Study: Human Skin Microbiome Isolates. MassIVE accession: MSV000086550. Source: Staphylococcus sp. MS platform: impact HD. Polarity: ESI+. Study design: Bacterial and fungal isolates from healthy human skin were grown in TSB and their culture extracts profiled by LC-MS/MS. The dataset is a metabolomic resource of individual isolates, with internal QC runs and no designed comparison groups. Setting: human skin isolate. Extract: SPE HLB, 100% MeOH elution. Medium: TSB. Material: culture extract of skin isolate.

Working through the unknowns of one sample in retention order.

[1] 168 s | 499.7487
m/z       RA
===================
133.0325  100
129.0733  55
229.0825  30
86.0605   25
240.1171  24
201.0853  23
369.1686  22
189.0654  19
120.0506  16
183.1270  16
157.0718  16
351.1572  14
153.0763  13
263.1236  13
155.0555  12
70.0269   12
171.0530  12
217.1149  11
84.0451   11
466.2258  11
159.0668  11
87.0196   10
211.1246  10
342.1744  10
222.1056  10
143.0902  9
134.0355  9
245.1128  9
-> Small ions: 159.0668 C8H7N4+, 86.0605 C4H8NO+.

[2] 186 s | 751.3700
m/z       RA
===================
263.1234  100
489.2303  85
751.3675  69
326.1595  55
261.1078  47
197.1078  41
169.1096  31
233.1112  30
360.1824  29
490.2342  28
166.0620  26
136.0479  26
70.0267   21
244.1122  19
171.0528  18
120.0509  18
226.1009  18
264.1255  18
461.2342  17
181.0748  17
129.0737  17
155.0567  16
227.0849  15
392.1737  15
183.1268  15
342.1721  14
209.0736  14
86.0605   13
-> Small ions: 86.0605 C4H8NO+. Tentative formulas, best first: C42H56N4NaO3S2+ 0.14.

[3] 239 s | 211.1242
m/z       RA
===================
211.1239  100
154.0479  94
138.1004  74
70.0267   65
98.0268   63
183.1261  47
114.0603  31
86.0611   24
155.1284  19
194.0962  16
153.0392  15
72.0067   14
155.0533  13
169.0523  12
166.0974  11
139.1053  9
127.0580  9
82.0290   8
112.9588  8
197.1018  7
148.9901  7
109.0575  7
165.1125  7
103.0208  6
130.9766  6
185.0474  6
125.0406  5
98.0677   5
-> Losses from the precursor: NH3 to 194.0962.

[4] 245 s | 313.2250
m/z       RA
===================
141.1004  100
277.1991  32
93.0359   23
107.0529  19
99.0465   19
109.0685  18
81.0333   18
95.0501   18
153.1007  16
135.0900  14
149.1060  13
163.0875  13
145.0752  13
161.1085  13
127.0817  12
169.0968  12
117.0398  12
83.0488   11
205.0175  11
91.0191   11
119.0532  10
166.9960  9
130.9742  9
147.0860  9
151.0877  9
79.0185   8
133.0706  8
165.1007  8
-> Small ions: 169.0968 C8H13N2O2+, 83.0488 C5H7O+, 81.0333 C5H5O+.

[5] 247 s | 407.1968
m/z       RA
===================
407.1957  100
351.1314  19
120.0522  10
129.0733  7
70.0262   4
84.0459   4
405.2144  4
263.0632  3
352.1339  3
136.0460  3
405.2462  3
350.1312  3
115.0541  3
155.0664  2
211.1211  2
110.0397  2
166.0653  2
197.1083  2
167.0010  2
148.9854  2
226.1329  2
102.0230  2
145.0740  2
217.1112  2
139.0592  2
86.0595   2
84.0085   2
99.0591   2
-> Small ions: 115.0541 C9H7+, 86.0595 C4H8NO+, 84.0085 C3H2NO2+.

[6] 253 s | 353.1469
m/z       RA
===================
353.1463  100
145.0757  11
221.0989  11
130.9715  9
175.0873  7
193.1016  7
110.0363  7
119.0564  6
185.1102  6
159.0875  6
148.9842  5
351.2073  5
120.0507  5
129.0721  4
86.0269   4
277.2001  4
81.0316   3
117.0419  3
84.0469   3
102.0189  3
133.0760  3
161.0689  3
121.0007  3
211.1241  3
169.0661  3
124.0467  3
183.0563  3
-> Ion formula probably C18H22N2NaO4+. This scan alone may not settle the call.

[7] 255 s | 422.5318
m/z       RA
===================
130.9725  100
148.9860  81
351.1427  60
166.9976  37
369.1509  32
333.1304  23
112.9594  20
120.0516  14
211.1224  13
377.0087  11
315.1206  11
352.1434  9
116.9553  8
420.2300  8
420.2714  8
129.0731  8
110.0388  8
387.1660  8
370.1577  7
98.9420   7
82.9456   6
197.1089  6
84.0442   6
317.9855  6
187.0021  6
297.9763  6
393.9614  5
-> Reads as inorganic or metal-containing ion. This scan alone may not settle the call. Confidence 0.78.

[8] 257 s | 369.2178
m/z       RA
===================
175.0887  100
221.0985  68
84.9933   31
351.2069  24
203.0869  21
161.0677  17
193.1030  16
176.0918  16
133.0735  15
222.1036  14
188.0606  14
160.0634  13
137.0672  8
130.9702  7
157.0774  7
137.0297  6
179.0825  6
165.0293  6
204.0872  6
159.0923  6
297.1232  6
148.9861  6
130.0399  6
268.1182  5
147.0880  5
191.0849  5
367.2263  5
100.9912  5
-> Losses from the precursor: H2O to 351.2069. Small ions: 130.0399 C7H4N3+.

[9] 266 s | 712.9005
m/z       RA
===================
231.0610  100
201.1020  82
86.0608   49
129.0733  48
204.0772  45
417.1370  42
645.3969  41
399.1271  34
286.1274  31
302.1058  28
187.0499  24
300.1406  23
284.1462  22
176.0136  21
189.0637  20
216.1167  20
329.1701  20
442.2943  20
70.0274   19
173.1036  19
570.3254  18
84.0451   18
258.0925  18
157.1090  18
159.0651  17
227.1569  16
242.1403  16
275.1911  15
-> Small ions: 173.1036 C6H13N4O2+, 159.0651 C7H11O4+.

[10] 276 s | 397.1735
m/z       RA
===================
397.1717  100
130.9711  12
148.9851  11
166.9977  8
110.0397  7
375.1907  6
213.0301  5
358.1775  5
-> Ion formula probably C20H26N2NaO5+. This scan alone may not settle the call.

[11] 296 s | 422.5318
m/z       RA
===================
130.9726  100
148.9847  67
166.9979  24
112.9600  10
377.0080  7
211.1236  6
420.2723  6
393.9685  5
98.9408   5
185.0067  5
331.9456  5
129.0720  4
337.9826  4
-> Reads as inorganic or metal-containing ion. Confidence 0.80.

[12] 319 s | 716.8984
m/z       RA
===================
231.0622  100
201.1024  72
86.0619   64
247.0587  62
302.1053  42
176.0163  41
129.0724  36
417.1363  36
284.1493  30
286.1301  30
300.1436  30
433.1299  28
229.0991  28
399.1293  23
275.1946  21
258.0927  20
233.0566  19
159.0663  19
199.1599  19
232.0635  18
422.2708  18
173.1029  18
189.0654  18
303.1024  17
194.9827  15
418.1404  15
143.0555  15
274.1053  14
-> Small ions: 173.1029 C6H13N4O2+, 159.0663 C8H7N4+.

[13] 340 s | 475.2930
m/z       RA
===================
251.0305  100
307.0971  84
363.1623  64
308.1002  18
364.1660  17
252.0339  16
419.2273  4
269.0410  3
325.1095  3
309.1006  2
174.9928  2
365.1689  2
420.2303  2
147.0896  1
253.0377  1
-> Ion formula probably C26H35N8O+. Another ion of the same compound would help confirm this. Some main peaks are unassigned, so the spectrum may be mixed.

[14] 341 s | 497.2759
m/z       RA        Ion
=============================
497.2749  100       C26H34N8NaO+ precursor
441.2111  32        C22H26N8NaO+ (loss of C4H8)
442.2152  15
212.0383  5
230.0488  4
385.1487  4         C18H18N8NaO+
132.0734  3
150.0840  3
311.2807  3
309.1078  2
365.1785  2
416.3671  2
364.1640  1
235.0350  1
-> Ion formula probably C26H34N8NaO+. This scan alone may not settle the call. Confidence 0.78.

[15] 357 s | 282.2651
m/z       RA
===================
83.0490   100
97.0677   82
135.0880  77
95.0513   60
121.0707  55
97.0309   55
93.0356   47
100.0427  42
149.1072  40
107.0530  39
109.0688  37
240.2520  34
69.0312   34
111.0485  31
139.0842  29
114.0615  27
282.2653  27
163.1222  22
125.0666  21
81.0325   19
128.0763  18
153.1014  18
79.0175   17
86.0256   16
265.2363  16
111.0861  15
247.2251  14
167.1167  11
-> Small ions: 79.0175 C5H3O+.

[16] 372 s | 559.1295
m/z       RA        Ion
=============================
559.1298  100       C26H25ClN6NaO3S+ precursor
301.0481  12
225.0242  10        C10H10ClN2S+
227.0222  9
286.9910  9
357.0549  7
299.0454  6
223.0444  5
224.0483  4
171.0386  4
283.0363  4
358.0578  4
285.0033  4         C12H7ClN2NaO3+
226.0274  4
285.9967  4
359.0654  4
355.0717  3
300.0580  3
302.0449  3
73.0083   3
301.1972  2
91.0220   2         C3H7OS+
356.0613  2         C18H15ClN3OS+
268.9778  2         C10H6ClN2O3S+
-> Ion formula probably C26H25ClN6NaO3S+. This scan alone may not settle the call. Confidence 0.69.
Possible structures for C26H25ClN6O3S [M+Na]+ (probability): N#CCCN(C1CCCC1)S(=O)(=O)c1ccc(Nc2ncc3c(n2)-c2ccc(Cl)cc2NC(=O)C3)cc1: 8%; [C-]#[N+]CCN(C1CCCC1)S(=O)(=O)c1ccc(Nc2ncc3c(n2)-c2ccc(Cl)cc2NC(=O)C3)cc1: 3%; something else: 89%

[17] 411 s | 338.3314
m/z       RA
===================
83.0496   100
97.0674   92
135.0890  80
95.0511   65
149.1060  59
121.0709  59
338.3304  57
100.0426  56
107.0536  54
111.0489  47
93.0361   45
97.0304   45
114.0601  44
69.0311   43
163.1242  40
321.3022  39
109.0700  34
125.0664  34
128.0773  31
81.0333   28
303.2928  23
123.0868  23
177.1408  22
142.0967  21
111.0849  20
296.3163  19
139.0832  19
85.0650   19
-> Losses from the precursor: H2O + NH3 to 303.2928. Small ions: 85.0650 C5H9O+, 83.0496 C5H7O+, 81.0333 C5H5O+.

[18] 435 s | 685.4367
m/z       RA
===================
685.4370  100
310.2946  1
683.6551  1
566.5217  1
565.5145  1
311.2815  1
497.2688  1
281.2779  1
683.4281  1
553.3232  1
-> Ion formula probably C37H67O7P2+. This scan alone may not settle the call.

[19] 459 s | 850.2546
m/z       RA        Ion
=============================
355.0598  100
299.0498  37
356.0609  36
359.0180  36
371.0929  26
429.0815  21        C21H17O10+
357.0587  20
284.9974  19
223.0447  19        C7H11O8+
360.0190  11
372.0959  11
445.1133  11        C22H21O10+
281.0385  10
373.0839  8
300.0475  8
341.0054  8
430.0829  7
225.0254  7
361.0179  7         C16H9O10+
297.0689  6
167.0334  6         C8H7O4+
224.0468  6
431.0832  6
358.0571  5
285.9953  5
73.0087   5
149.0168  5
446.1147  4
-> Ion formula probably C42H44NO18+. Another ion of the same compound would help confirm this. Confidence 0.77.
